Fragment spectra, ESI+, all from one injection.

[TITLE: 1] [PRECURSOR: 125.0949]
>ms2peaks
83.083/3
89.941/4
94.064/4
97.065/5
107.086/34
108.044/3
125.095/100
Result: C8H13O+; most likely C8H12O as [M+H]+. No structure assigned. A better scan would help confirm this. RT = 70 s.
Fragment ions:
97.065 C6H9O+
107.086 C8H11+
125.095 precursor
Ranked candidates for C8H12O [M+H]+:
12% 2-methylidene-3-prop-1-en-2-yloxolane, C=C(C)C1CCOC1=C
4% 4-ethyl-4-methylcyclopent-2-en-1-one, CCC1(C)C=CC(=O)C1
4% 2-prop-1-en-2-ylcyclopentan-1-one, C=C(C)C1CCCC1=O
80% not listed

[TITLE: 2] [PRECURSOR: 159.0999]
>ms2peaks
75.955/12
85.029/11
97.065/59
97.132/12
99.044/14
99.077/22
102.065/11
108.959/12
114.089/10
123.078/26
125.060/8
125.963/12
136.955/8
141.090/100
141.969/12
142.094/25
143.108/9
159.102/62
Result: Neutral losses: 2 H2O to 123.078. Fragments with one fitting formula: 102.065 C3H8N3O+, 99.044 C5H7O2+, 85.029 C4H5O2+. RT = 82 s

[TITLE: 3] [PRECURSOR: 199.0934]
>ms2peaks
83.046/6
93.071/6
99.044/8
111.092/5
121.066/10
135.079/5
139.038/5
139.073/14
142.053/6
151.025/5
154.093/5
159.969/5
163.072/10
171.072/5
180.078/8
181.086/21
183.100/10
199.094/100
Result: The ion is C8H16NaO4+. This ion alone may not settle the call. RT = 50 s

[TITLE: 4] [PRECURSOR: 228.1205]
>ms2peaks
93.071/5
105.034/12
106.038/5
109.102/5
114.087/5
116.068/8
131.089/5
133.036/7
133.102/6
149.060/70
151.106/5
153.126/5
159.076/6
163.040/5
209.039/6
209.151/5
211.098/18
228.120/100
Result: Tentative composition C9H19NNaO4+. This ion alone may not settle the call. RT = 52 s

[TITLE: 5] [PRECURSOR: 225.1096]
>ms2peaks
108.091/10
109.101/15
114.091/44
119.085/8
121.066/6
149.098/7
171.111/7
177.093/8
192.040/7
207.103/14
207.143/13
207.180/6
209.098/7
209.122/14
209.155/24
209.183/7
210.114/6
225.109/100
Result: Tentative composition C10H18NaO4+. A better scan would help confirm this. RT = 81 s

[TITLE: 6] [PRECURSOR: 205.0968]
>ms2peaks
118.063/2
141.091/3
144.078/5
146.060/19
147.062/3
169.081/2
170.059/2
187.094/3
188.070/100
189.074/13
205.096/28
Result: Likely Tryptophan, NC(Cc1c[nH]c2ccccc12)C(=O)O (C11H12N2O2, [M+H]+). Likely class: Indoles and derivatives. RT = 65 s.
Fragment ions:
146.060 C9H8NO+
188.070 C11H10NO2+
205.096 precursor
Ranked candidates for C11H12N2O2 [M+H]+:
83% Tryptophan, NC(Cc1c[nH]c2ccccc12)C(=O)O
17% not listed

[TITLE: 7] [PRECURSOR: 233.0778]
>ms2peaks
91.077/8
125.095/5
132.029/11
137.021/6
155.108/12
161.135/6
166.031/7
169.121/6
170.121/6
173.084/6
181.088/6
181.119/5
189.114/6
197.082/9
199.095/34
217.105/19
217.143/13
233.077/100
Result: Tentative composition C11H14NaO4+. This spectrum alone may not be enough to confirm it. RT = 51 s

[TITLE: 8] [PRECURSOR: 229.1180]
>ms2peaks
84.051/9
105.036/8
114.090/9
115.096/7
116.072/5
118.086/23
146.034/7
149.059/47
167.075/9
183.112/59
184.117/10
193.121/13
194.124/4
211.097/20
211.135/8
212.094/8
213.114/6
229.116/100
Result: C10H17N2O4+; most likely C10H16N2O4 as [M+H]+. No structure assigned. RT = 88 s.
Fragment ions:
114.090 C6H12NO+
118.086 C5H12NO2+
149.059 C9H9O2+
183.112 C9H15N2O2+
229.116 precursor

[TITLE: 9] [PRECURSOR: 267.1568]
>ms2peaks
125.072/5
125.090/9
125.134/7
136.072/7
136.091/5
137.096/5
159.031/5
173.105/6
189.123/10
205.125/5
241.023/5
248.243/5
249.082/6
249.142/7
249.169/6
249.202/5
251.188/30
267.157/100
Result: Tentative composition C15H23O4+. A better scan would help confirm this. RT = 75 s

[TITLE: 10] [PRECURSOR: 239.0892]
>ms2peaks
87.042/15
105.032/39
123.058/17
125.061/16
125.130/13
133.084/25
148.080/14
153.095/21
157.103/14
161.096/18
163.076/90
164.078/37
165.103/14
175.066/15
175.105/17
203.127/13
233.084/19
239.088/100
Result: Tentative composition C10H16NaO5+. This ion alone may not settle the call. RT = 57 s

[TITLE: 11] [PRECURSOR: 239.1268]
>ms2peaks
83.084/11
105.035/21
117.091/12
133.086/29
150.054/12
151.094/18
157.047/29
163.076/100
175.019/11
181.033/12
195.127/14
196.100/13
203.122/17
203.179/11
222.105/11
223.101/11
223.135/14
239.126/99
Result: Tentative composition C13H19O4+. RT = 59 s

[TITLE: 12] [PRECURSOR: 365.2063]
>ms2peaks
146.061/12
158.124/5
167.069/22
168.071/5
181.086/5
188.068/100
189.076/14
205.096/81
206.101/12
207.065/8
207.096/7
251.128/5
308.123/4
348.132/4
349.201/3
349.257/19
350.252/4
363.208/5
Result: Ranked ion formulas (unconfirmed): C19H29N2O5+ (66% of fragment height). RT = 83 s

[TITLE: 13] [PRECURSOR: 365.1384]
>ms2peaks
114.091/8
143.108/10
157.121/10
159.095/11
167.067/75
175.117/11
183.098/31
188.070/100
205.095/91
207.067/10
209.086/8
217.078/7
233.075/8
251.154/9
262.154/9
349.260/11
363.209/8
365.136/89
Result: No confident match or formula. RT = 75 s

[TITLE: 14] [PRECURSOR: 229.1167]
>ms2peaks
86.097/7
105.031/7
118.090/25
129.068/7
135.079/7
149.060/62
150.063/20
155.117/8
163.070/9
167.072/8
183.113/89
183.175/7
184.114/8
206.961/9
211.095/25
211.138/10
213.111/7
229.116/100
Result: C10H17N2O4+; most likely C10H16N2O4 as [M+H]+. No structure assigned. A better scan would help confirm this. RT = 67 s.
Fragment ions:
135.079 C9H11O+
149.060 C9H9O2+
155.117 C8H15N2O+
163.070 C5H11N2O4+
183.113 C9H15N2O2+
229.116 precursor
Ranked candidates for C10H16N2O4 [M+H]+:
16% Pyroglutamylvaline, CC(C)C(NC(=O)C1CCC(=O)N1)C(=O)O
84% not listed

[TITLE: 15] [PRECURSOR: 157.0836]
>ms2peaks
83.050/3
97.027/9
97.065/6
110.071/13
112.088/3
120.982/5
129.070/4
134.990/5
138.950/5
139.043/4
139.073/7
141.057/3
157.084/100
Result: Neutral losses: H2O to 139.073. RT = 49 s

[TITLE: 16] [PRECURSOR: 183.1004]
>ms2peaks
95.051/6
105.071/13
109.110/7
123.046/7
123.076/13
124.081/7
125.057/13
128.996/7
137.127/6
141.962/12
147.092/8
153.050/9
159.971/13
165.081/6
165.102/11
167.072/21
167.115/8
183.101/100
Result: The ion is C10H15O3+. A better scan would help confirm this. RT = 57 s

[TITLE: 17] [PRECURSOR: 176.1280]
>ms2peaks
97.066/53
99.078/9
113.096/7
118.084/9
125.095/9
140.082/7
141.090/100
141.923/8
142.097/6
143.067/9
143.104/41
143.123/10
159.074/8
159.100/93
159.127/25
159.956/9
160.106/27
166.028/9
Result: C8H18NO3+; most likely C8H14O3 as [M+NH4]+. No structure assigned. A better scan would help confirm this. RT = 84 s.
Fragment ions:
113.096 C7H13O+
141.090 C8H13O2+
159.100 C8H15O3+

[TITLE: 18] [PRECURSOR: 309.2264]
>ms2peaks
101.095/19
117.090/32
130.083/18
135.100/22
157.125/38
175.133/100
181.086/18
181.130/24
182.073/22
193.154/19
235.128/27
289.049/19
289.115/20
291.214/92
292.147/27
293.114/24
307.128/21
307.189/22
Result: Tentative composition C15H33O6+. Much of the strong signal is not assigned to this ion. RT = 73 s

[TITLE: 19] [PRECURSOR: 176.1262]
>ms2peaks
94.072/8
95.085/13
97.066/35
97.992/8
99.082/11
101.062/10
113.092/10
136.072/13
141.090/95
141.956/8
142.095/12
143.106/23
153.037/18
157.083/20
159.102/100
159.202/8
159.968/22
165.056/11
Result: Fragments with one fitting formula: 159.102 C8H15O3+. RT = 85 s

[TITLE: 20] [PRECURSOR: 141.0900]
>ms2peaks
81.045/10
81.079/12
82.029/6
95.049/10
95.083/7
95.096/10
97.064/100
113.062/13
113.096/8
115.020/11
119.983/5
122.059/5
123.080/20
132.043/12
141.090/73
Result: Tentative composition C8H13O2+. RT = 52 s.
Fragment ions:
95.049 C6H7O+
97.064 C6H9O+
113.096 C7H13O+
123.080 C8H11O+
141.090 precursor

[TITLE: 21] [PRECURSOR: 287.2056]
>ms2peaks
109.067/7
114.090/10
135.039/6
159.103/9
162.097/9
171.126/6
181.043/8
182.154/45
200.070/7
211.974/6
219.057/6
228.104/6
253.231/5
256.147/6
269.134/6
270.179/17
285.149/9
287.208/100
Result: Neutral losses: NH3 to 270.179. Ranked ion formulas (unconfirmed): C13H27N4O3+ (34% of fragment height). RT = 92 s

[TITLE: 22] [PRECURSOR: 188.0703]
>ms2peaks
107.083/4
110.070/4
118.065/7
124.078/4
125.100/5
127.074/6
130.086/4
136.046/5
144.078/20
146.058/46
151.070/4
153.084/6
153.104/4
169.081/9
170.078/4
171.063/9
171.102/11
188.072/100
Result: Neutral losses: C2H2O to 146.058. Fragments with one fitting formula: 118.065 C8H8N+. RT = 65 s

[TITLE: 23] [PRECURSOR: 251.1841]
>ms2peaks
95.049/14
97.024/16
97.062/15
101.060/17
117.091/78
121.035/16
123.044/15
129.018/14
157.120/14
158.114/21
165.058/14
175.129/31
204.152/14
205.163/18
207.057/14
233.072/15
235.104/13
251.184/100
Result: Fragments with one fitting formula: 117.091 C6H13O2+. RT = 57 s

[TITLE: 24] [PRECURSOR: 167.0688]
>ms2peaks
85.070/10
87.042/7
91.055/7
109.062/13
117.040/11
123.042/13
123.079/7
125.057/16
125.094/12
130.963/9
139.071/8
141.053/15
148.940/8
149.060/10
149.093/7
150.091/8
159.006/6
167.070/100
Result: Tentative composition C9H11O3+. A better scan would help confirm this. RT = 88 s

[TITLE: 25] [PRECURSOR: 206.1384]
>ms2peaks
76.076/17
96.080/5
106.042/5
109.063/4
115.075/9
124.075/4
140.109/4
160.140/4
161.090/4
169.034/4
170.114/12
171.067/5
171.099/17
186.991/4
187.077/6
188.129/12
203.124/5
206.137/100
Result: Tentative composition C9H20NO4+. RT = 49 s

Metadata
Organism listed for the study: Homo sapiens
Mass spectrometer: maXis
Preparation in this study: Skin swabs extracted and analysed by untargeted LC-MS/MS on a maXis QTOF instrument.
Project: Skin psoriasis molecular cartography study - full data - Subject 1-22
